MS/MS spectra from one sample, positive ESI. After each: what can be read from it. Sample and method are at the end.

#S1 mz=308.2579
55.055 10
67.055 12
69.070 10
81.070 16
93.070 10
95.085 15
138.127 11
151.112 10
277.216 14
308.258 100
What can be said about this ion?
Tentative composition C19H34NO2+. Elutes at 456 s.
Assigned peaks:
  55.055 C4H7+
  67.055 C5H7+
  69.070 C5H9+
  81.070 C6H9+
  93.070 C7H9+
  95.085 C7H11+
  138.127 C9H16N+
  151.112 C10H15O+
  277.216 C18H29O2+ (loss of CH5N)
  308.258 C19H34NO2+ precursor

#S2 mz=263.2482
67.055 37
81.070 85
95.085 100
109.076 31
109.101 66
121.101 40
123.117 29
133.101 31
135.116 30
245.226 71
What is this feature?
By mass alone: 133.101 C10H13+, 123.117 C9H15+, 109.101 C8H13+, 109.076 C6H9N2+, 95.085 C7H11+, 81.070 C6H9+, 67.055 C5H7+. Formula: undetermined. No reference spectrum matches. Elutes at 504 s.

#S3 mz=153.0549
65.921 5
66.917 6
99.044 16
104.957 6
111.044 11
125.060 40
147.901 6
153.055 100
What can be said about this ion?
C8H9O3+; most likely C8H8O3 as [M+H]+. No structure assigned. Elutes at 583 s.
Chance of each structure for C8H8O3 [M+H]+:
  2-Hydroxy-5-methoxybenzaldehyde, COc1ccc(O)c(C=O)c1, p=15%
  3-but-2-enylideneoxolane-2,5-dione, CC=CC=C1CC(=O)OC1=O, p=4%
  5-methyl-4-prop-1-en-2-ylfuran-2,3-dione, C=C(C)C1=C(C)OC(=O)C1=O, p=4%
  not listed, p=77%
Assigned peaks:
  99.044 C5H7O2+ (loss of C3H2O)
  111.044 C6H7O2+ (loss of C2H2O)
  125.060 C7H9O2+ (loss of CO)
  153.055 C8H9O3+ precursor

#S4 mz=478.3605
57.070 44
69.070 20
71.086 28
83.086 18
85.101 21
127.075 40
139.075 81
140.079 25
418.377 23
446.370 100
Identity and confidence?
By mass alone: 139.075 C8H11O2+, 127.075 C7H11O2+, 85.101 C6H13+, 83.086 C6H11+, 71.086 C5H11+, 69.070 C5H9+, 57.070 C4H9+. Formula: undetermined. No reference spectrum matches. Elutes at 539 s.

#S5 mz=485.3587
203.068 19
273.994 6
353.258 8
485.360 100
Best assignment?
C29H50NaO4+; most likely C29H50O4 as [M+Na]+. No structure assigned. Another ion of the same compound would help confirm this. Elutes at 515 s.
Assigned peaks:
  203.068 C10H12NaO3+
  485.360 C29H50NaO4+ precursor

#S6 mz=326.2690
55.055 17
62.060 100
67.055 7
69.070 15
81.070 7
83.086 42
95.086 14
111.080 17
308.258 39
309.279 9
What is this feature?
Tentatively the lipid NAE 17:2;O (C19H35NO3, [M+H]+). Elutes at 457 s.
Assigned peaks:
  55.055 C4H7+
  62.060 C2H8NO+
  67.055 C5H7+
  69.070 C5H9+
  81.070 C6H9+
  83.086 C6H11+
  95.086 C7H11+
  111.080 C7H11O+
  308.258 C19H34NO2+ (loss of H2O)

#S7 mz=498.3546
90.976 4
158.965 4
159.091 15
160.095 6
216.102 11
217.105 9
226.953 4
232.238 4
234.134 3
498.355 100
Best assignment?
Composition C29H49NNaO4+; not identified further. Another ion of the same compound would help confirm this. Elutes at 525 s.

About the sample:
Source given for the study: environmental samples
Instrument: Q Exactive
Study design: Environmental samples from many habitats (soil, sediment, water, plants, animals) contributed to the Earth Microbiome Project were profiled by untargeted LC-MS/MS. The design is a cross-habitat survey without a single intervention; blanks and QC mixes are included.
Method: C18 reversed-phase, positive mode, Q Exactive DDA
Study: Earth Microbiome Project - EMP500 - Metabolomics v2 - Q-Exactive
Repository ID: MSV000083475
